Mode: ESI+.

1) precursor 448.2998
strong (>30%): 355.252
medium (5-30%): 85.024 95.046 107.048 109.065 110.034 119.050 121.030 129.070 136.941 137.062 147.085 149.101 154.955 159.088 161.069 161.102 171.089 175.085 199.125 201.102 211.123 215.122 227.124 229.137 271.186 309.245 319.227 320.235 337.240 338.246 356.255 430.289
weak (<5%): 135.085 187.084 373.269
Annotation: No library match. No formula scored well. Small ions: 129.070 C10H9+, 110.034 C4H4N3O+, 109.065 C7H9O+. RT = 4.0 min

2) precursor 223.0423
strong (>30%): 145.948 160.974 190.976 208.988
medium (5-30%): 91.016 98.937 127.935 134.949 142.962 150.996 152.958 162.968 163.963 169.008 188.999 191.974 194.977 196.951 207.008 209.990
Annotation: Likely inorganic or metal-containing ion. This scan alone may not settle the call. RT = 4.0 min

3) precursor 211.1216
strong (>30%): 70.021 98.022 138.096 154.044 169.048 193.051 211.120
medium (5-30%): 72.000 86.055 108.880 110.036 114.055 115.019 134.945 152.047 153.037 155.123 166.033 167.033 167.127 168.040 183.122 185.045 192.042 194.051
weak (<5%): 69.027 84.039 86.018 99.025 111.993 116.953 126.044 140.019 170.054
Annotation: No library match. No formula scored well. RT = 4.0 min

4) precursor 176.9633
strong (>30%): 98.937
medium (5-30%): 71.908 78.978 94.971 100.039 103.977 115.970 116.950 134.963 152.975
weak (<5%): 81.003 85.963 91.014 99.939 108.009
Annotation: Likely inorganic or metal-containing ion. RT = 4.1 min

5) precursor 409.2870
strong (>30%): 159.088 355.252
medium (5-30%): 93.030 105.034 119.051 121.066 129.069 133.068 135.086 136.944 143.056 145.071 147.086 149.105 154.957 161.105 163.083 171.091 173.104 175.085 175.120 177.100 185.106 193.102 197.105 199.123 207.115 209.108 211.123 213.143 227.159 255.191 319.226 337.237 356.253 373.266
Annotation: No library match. No formula scored well. Mass differences fit 2 H2O to 373.266. Small ions: 171.091 C11H11N2+, 129.069 C10H9+. RT = 4.1 min

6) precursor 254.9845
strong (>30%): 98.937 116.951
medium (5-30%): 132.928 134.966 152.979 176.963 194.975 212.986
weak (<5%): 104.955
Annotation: Likely inorganic or metal-containing ion. RT = 4.5 min

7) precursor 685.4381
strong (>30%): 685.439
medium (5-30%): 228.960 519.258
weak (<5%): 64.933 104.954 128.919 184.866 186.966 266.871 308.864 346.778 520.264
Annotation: Best ion formula, uncertain: C42H63NaO4P+. This ion alone may not settle the call. RT = 6.5 min

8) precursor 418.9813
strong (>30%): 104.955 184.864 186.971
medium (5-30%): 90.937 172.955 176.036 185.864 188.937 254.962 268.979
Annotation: Likely inorganic or metal-containing ion. RT = 6.5 min

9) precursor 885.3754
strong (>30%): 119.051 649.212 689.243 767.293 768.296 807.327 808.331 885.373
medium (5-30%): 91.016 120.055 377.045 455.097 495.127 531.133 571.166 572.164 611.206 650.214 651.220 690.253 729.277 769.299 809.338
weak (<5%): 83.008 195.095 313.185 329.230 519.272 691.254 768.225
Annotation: Best ion formula, uncertain: C42H61O20+. This ion alone may not settle the call. RT = 6.6 min.
Assigned peaks: m/z 885.373 precursor; m/z 807.327 C36H55O20+; m/z 768.296 C40H48O15+•; m/z 690.253 C34H42O15+•; m/z 649.212 C31H37O15+; m/z 611.206 C21H39O20+; m/z 571.166 C25H31O15+; m/z 531.133 C22H27O15+; m/z 455.097 C23H19O10+

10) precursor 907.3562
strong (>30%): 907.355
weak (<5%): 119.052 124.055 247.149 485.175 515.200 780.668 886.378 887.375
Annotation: Best ion formula, uncertain: C42H60NaO20+. This scan alone may not settle the call. RT = 6.6 min

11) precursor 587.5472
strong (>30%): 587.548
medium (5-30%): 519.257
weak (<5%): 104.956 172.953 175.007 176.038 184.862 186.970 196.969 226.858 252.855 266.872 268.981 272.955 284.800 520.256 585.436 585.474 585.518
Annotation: Likely inorganic or metal-containing ion. This scan alone may not settle the call. RT = 7.0 min

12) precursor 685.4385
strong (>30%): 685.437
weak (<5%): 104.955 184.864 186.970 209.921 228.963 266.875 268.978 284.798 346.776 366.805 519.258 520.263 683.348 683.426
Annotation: Best ion formula, uncertain: C42H63NaO4P+. This ion alone may not settle the call. RT = 7.1 min

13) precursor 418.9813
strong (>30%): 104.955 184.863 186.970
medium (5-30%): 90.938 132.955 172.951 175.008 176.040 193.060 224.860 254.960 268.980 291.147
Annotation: Likely inorganic or metal-containing ion. RT = 7.3 min

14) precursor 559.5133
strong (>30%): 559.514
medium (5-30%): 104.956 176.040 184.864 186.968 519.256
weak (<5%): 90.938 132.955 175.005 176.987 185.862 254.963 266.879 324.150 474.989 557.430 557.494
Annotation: Likely inorganic or metal-containing ion. RT = 7.4 min

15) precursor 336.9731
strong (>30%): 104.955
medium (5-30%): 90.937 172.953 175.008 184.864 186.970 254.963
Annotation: Likely inorganic or metal-containing ion. RT = 7.5 min

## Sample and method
Source: Paenibacillus
Instrument: impact HD
Preparation in this study: Culture extracts by C18 SPE eluted with methanol; UltiMate 3000 UPLC, Kinetex C18 column (50x2.1 mm), Bruker maXis Impact Q-TOF, ESI positive mode.
Treatment: coffee extract
Material: bacterial culture extract
Medium: BHI
Time: 96 h
Data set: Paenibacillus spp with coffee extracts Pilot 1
